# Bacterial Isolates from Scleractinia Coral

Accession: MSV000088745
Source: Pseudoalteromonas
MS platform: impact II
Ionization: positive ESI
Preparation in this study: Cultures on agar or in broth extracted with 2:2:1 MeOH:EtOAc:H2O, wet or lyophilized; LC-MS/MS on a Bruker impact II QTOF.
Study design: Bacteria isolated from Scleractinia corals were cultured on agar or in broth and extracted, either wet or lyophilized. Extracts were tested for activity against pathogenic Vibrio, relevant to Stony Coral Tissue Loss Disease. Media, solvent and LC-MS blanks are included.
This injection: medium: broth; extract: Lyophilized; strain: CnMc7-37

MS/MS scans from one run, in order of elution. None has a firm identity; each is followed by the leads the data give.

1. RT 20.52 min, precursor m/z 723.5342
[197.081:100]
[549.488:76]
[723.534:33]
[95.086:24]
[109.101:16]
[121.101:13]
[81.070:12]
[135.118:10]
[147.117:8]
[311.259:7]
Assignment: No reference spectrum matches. Tentative formulas, best first: C42H76O7P+ (score 0.33, explains 100%); C49H71O4+ (score 0.21, explains 100%). Low-mass fragments fit 147.117 C11H15+, 135.118 C10H15+, 121.101 C9H13+, 109.101 C8H13+, 95.086 C7H11+, 81.070 C6H9+.

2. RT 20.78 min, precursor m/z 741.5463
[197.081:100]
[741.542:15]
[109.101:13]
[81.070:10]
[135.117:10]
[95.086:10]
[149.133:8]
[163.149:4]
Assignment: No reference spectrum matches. Tentative formulas, best first: C49H73O5+ (score 0.31, explains 93%). Low-mass fragments fit 149.133 C11H17+, 135.117 C10H15+, 109.101 C8H13+, 95.086 C7H11+, 81.070 C6H9+.

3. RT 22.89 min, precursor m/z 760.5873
[197.081:100] C10H13O4+
[109.101:17] C8H13+
[135.117:16] C10H15+
[95.085:13] C7H11+
[121.101:12] C9H13+
[725.544:12]
[81.070:11] C6H9+
[161.132:8] C12H17+
[189.164:7] C14H21+
[149.132:6] C11H17+
Assignment: Tentative composition C49H78NO5+. A better scan would help confirm this. Estimated probability 0.77.

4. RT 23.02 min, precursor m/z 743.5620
[197.081:100] C10H13O4+
[743.561:16] C49H75O5+ precursor
[95.086:15] C7H11+
[109.102:12] C8H13+
[135.117:11] C10H15+
[121.102:10] C9H13+
[149.133:8] C11H17+
[81.069:8] C6H9+
[237.112:5] C13H17O4+
Assignment: Tentative composition C49H75O5+. This ion alone may not settle the call. Estimated probability 0.69.

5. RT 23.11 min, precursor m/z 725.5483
[197.081:100] C10H13O4+
[725.548:33] C42H78O7P+ precursor
[109.101:12] C8H13+
[95.085:7] C7H11+
[149.132:6] C11H17+
[163.149:5] C12H19+
Assignment: Tentatively the lipid PA 39:2 (C42H79O8P, [M+H-H2O]+). Estimated probability 0.53.

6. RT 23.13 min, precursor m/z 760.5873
[197.081:100] C10H13O4+
[95.085:16] C7H11+
[109.101:15] C8H13+
[81.070:12] C6H9+
[121.102:10] C9H13+
[135.117:10] C10H15+
[725.550:9] C49H73O4+
[149.133:9] C11H17+
[235.097:7] C13H15O4+
[161.133:5] C12H17+
Assignment: Tentative composition C49H78NO5+. A better scan would help confirm this. Estimated probability 0.80.

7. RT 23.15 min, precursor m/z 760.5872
[197.081:100] C10H13O4+
[81.070:18] C6H9+
[95.086:14] C7H11+
[109.101:14] C8H13+
[725.548:9] C49H73O4+
[135.117:9] C10H15+
[149.133:8] C11H17+
[121.101:8] C9H13+
[101.071:8]
[235.097:7] C13H15O4+
Assignment: Tentative composition C49H78NO5+. A better scan would help confirm this. Estimated probability 0.79.

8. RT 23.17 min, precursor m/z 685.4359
[547.472:100]
[685.435:85] C42H63NaO4P+ precursor
[135.117:20] C10H15+
[121.101:19] C9H13+
[95.085:17] C7H11+
[237.222:16] C16H29O+
[81.070:15] C6H9+
[97.102:14] C7H13+
[109.102:9] C8H13+
[149.133:6] C11H17+
Assignment: Tentative composition C42H63NaO4P+. This ion alone may not settle the call. Estimated probability 0.63.

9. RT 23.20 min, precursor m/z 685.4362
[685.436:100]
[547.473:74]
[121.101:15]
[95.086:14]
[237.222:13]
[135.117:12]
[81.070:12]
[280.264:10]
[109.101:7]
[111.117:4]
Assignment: Tentative composition C42H63NaO4P+. This ion alone may not settle the call.

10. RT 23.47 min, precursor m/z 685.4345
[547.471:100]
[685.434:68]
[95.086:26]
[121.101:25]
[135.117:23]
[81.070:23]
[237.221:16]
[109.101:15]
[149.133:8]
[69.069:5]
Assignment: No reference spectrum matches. No confident formula. Low-mass fragments fit 149.133 C11H17+, 135.117 C10H15+, 121.101 C9H13+, 109.101 C8H13+, 95.086 C7H11+, 81.070 C6H9+, 69.069 C5H9+.
